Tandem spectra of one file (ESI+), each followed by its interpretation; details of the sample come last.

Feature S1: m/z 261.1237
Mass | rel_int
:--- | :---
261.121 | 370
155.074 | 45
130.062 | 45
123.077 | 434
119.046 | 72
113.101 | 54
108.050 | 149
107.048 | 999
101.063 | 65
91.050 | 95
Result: Tentatively cyclo(tyrosyl-prolyl), O=C1NC(Cc2ccc(O)cc2)C(=O)N2CCCC12 or a related isomer (C14H16N2O3, [M+H]+). (p = 0.69). Retention 329 s.
Annotated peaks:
261.121 = C14H17N2O3+ (precursor)
123.077 = C3H11N2O3+ loss of C11H6
119.046 = C3H7N2O3+ loss of C11H10
107.048 = C7H7O+ loss of C7H10N2O2
91.050 = C2H7N2O2+ loss of C12H10O
Possible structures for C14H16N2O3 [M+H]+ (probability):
cyclo(tyrosyl-prolyl), O=C1NC(Cc2ccc(O)cc2)C(=O)N2CCCC12, p=0.69
O=C1NC2CCCN(C2=O)C1Cc1ccc(O)cc1, p=0.04
not listed, p=0.27

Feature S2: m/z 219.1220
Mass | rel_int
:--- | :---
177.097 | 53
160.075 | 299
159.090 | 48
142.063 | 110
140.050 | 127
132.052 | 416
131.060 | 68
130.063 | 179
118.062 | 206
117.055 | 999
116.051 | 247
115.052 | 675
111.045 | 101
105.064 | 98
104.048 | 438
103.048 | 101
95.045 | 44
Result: Formula candidates: C10H19O5+ (score 0.40, explains 51%). Retention 445 s.

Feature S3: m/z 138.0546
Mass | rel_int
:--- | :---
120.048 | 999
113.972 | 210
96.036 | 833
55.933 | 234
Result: Ion formula probably C7H8NO2+. Some main peaks are unassigned, so the spectrum may be mixed. Retention 355 s.

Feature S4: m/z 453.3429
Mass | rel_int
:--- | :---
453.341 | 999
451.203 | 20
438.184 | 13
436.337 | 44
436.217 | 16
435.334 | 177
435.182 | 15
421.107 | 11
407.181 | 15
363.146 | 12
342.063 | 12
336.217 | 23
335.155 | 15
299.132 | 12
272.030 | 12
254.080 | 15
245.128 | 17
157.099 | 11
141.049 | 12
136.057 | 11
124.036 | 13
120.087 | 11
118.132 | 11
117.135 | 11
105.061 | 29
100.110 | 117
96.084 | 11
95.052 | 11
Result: Formula candidates: C24H45N4O4+ (score 0.27, explains 48%). By mass alone: 118.132 C5H16N3+, 100.110 C6H14N+. Retention 501 s.

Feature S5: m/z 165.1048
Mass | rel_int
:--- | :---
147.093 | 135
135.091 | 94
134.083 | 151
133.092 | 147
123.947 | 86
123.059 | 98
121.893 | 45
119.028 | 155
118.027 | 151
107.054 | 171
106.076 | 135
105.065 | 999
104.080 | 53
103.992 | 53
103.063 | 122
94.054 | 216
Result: Precursor loses H2O to 147.093. Retention 344 s.

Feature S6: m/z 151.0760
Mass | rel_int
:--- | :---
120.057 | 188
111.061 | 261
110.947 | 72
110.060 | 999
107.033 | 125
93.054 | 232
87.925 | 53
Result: The ion is C9H11O2+. This scan alone may not settle the call. Some main peaks are unassigned, so the spectrum may be mixed. Retention 411 s.

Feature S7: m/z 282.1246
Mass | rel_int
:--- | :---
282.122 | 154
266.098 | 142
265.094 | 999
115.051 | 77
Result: Likely formula C16H15N3O2 ([M+H]+, ion C16H16N3O2+). This scan alone may not settle the call. (p = 0.75). Retention 373 s.
Annotated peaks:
282.122 = C16H16N3O2+ (precursor)
265.094 = C16H13N2O2+ loss of NH3
115.051 = C4H7N2O2+ loss of C12H9N

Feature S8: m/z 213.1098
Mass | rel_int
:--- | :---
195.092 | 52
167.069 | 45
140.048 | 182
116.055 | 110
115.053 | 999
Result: Formula candidates: C11H17O4+ (score 0.18, explains 62%). Retention 432 s.

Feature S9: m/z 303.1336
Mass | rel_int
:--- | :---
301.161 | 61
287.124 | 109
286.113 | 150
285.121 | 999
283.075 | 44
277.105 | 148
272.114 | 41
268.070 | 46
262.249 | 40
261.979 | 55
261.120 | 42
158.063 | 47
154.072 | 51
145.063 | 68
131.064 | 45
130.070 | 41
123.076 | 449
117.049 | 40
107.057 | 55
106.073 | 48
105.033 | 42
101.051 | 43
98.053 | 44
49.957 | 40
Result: Formula candidates: C16H19N2O4+ (score 0.72, explains 53%). Top candidate: [M+H]+ of C16H18N2O4. If C16H19N2O4+: peaks explained: 285.121 C16H17N2O3+, 261.120 C14H17N2O3+, 145.063 C10H9O+, 123.076 C3H11N2O3+, 105.033 C7H5O+. Precursor loses H2O to 285.121. Retention 332 s.

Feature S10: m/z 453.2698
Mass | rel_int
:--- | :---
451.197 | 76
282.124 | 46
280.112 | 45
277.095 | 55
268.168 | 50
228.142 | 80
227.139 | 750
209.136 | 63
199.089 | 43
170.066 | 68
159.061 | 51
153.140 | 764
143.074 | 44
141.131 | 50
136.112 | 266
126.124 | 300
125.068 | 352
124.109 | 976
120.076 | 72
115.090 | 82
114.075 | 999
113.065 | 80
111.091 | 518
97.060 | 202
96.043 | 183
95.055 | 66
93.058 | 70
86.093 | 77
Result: The ion at 227.139 would be the monomer if this is a proton-bound dimer. By mass alone: 153.140 C9H17N2+, 136.112 C9H14N+. Retention 384 s.

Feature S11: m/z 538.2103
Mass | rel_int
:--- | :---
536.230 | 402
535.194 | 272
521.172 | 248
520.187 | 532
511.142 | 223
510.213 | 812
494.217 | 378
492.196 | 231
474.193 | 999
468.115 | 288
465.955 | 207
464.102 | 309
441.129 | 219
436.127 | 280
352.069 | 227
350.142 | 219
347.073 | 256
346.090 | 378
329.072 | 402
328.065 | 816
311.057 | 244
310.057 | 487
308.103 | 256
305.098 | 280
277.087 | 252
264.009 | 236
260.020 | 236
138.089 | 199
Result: Precursor loses CO to 510.213, CO2 to 494.217, CH2O2 + H2O to 474.193. Retention 467 s.

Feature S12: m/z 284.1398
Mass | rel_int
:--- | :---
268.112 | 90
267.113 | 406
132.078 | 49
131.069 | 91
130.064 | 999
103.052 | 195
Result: Tentatively cyclo(L-Trp-L-Pro), O=C1NC(Cc2c[nH]c3ccccc23)C(=O)N2CCCC12 or a related isomer (C16H17N3O2, [M+H]+). (p = 0.53). Retention 516 s.
Annotated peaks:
267.113 = C16H15N2O2+ loss of NH3
130.064 = C9H8N+ loss of C7H10N2O2
103.052 = C8H7+ loss of C8H11N3O2
Possible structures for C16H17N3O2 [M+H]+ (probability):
cyclo(L-Trp-L-Pro), O=C1NC(Cc2c[nH]c3ccccc23)C(=O)N2CCCC12, p=0.40
not listed, p=0.60

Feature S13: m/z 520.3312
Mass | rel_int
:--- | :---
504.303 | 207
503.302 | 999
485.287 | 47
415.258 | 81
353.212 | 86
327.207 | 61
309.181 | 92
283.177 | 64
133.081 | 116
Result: [M+NH4]+ of C22H46O12, probably undecaethylene glycol, OCCOCCOCCOCCOCCOCCOCCOCCOCCOCCOCCO. Class: Organooxygen compounds. This scan alone may not settle the call. (p = 0.75). Retention 477 s.
Annotated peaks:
503.302 = C22H47O12+ loss of NH3
Possible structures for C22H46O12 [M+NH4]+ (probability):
undecaethylene glycol, OCCOCCOCCOCCOCCOCCOCCOCCOCCOCCOCCO, p=0.75
not listed, p=0.25

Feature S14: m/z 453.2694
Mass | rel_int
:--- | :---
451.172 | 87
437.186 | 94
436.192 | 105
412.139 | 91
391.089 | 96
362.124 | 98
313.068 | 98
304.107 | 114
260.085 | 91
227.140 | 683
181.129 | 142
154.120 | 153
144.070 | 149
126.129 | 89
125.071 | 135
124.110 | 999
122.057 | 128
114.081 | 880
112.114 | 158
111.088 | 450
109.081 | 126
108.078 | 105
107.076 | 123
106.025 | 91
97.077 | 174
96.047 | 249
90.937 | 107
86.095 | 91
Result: The ion at 227.140 would be the monomer if this is a proton-bound dimer. By mass alone: 97.077 C5H9N2+, 86.095 C5H12N+. Retention 391 s.

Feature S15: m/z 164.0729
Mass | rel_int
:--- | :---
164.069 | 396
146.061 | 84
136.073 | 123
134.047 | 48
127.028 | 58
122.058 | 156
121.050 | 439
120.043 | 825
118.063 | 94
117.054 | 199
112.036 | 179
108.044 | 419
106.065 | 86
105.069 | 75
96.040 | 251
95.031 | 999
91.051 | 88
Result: Likely formula C9H9NO2 ([M+H]+, ion C9H10NO2+). (p = 0.75). Retention 420 s.
Annotated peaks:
164.069 = C9H10NO2+ (precursor)
146.061 = C9H8NO+ loss of H2O
122.058 = C7H8NO+ loss of C2H2O
120.043 = C7H6NO+ loss of C2H4O
118.063 = C8H8N+ loss of CH2O2
108.044 = C6H6NO+ loss of C3H4O
106.065 = C7H8N+ loss of C2H2O2
105.069 = C8H9+ loss of CHNO2

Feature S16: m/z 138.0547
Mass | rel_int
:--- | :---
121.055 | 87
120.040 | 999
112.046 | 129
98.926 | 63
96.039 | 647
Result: The ion is C7H8NO2+. This scan alone may not settle the call. Some main peaks are unassigned, so the spectrum may be mixed. Retention 358 s.

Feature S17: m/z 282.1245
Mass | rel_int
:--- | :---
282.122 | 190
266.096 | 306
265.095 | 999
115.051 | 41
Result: Ion formula probably C16H16N3O2+. (p = 0.72). Retention 383 s.
Annotated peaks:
282.122 = C16H16N3O2+ (precursor)
265.095 = C16H13N2O2+ loss of NH3
115.051 = C4H7N2O2+ loss of C12H9N

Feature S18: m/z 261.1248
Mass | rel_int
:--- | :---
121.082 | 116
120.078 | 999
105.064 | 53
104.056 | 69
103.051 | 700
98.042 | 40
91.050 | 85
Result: Ion formula probably C14H17N2O3+. (p = 0.79). Retention 408 s.
Annotated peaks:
105.064 = C3H9N2O2+ loss of C11H8O
103.051 = C3H7N2O2+ loss of C11H10O
91.050 = C2H7N2O2+ loss of C12H10O

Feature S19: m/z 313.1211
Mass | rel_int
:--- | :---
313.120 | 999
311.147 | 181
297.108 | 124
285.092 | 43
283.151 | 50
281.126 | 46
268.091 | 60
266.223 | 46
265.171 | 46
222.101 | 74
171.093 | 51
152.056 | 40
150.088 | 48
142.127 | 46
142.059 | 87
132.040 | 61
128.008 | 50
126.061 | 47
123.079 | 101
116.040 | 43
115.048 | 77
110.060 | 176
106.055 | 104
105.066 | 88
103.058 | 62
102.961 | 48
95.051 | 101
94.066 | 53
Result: By mass alone: 142.059 C5H8N3O2+, 115.048 C4H7N2O2+, 94.066 C6H8N+. Retention 355 s.

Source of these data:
Organism: Bacteria (unidentified marine isolate)
Mass spectrometer: micrOTOF-Q II
Medium: A1 liquid medium
Insecticidal activity class: C
Material: bacterial culture extract
Extract: ethyl acetate
Method: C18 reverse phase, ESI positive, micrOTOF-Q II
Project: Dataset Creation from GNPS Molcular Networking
